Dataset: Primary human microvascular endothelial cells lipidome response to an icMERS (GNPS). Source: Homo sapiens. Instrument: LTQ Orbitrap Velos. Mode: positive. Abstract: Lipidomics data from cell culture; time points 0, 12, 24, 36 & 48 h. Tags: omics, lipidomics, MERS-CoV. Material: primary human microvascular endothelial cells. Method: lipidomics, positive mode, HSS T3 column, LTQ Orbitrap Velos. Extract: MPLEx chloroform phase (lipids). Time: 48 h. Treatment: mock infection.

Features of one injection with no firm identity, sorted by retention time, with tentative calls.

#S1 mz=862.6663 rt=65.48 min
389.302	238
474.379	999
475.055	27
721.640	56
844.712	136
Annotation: Ion formula C51H93NO7P+; adduct and structure open. A better scan would help confirm this.

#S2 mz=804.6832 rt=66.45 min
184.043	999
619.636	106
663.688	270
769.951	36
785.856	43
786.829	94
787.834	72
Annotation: C46H95NO7P+; most likely C46H94NO7P as [M+H]+. No structure assigned. A better scan would help confirm this. Estimated probability 0.71.
Fragment ions: m/z 619.636 C42H83O2+

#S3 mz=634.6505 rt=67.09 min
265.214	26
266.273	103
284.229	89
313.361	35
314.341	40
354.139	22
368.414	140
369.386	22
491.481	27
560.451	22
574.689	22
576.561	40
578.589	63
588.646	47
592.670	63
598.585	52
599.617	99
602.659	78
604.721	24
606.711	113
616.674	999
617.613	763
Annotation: Best ion formula, uncertain: C42H84NO2+.

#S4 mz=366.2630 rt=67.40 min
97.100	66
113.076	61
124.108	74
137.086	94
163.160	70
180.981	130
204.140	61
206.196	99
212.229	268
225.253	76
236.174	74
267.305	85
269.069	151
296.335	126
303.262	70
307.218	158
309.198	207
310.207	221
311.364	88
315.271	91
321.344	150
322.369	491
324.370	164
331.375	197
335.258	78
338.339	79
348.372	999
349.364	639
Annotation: Best ion formula, uncertain: C21H36NO4+. A better scan would help confirm this. Much of the strong signal is not assigned to this ion.

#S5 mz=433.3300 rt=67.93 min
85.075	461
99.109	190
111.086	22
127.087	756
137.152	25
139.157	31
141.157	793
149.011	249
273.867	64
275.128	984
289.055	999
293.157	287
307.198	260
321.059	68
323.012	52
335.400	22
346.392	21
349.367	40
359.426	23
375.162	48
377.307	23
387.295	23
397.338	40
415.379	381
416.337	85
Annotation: By mass alone: 127.087 C6H11N2O+, 85.075 C4H9N2+.

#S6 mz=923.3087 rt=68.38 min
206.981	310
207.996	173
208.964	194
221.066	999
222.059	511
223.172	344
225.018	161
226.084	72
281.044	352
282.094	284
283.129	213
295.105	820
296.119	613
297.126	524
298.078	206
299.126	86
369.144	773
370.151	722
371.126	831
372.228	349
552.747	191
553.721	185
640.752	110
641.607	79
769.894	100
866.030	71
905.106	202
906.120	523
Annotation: Likely siloxane background ion. A better scan would help confirm this. Estimated probability 0.93.

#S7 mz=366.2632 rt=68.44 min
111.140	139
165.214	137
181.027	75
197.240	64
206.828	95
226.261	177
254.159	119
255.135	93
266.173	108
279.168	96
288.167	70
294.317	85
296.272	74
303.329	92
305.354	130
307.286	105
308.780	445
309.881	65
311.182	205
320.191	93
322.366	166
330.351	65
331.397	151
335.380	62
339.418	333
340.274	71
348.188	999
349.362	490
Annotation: Best ion formula, uncertain: C21H36NO4+. A better scan would help confirm this. Much of the strong signal is not assigned to this ion.

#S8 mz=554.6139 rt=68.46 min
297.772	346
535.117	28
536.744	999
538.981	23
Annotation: Likely inorganic or metal-containing ion. Estimated probability 0.65.

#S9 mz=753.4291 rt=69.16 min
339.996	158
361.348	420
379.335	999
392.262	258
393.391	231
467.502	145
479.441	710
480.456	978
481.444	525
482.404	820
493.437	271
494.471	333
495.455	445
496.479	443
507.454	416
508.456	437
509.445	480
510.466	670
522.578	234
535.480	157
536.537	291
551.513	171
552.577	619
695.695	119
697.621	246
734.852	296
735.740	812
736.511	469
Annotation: Best ion formula, uncertain: C36H65O16+. A better scan would help confirm this.

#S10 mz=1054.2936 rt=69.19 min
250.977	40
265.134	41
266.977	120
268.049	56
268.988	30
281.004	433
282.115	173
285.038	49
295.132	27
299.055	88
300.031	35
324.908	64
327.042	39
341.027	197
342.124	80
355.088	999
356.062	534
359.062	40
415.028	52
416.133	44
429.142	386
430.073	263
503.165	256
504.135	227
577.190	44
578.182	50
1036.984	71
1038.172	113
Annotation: Likely siloxane background ion. A better scan would help confirm this. Estimated probability 0.93.

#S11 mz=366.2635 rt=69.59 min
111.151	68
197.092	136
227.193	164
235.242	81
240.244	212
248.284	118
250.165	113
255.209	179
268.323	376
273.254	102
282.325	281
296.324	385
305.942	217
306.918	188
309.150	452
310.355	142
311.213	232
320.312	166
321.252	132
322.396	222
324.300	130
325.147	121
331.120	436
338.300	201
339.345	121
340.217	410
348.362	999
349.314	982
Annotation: Best ion formula, uncertain: C21H36NO4+. Much of the strong signal is not assigned to this ion.

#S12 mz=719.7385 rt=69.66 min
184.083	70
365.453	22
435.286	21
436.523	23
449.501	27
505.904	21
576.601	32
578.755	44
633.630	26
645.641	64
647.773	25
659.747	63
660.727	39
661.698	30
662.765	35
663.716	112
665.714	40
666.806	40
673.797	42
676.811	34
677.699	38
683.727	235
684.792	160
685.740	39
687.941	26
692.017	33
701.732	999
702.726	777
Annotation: Best ion formula, uncertain: C47H95N2O2+.

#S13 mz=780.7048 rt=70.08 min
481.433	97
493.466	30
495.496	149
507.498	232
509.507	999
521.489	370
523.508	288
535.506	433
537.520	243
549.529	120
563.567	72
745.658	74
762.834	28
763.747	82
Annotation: Ion formula C48H94NO6+; adduct and structure open. A better scan would help confirm this.

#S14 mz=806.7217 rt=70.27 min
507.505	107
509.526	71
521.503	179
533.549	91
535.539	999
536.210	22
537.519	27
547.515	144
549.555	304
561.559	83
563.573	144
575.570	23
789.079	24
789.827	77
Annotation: Ion formula C50H96NO6+; adduct and structure open. A better scan would help confirm this. Much of the strong signal is not assigned to this ion.

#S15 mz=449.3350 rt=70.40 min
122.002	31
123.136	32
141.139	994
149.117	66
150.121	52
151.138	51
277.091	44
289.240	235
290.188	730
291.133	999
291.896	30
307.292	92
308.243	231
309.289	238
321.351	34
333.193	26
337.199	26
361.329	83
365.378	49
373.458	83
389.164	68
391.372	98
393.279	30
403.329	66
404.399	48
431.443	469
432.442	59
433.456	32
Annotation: By mass alone: 149.117 C7H17O3+, 141.139 C8H17N2+.

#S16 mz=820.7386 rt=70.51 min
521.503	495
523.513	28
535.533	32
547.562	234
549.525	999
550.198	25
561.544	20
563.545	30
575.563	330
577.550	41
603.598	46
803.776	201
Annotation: Ion formula C51H98NO6+; adduct and structure open. A better scan would help confirm this. Estimated probability 0.94.
Fragment ions: m/z 549.525 C36H69O3+

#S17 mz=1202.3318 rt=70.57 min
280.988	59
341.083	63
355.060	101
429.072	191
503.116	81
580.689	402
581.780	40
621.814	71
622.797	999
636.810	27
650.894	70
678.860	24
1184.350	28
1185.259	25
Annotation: Likely siloxane background ion. A better scan would help confirm this. Estimated probability 0.93.

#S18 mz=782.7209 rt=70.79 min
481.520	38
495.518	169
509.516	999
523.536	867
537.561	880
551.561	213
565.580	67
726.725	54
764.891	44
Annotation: Ion formula C48H96NO6+; adduct and structure open. Likely class: Glycerolipids. A better scan would help confirm this. Estimated probability 0.98.
Fragment ions: m/z 537.561 C36H73O2+

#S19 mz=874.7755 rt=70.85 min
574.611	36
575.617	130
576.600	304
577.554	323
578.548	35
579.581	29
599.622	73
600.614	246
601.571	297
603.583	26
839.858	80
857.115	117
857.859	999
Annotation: Best ion formula, uncertain: C55H102NO6+. What was isolated is the M+2 isotope of that ion.
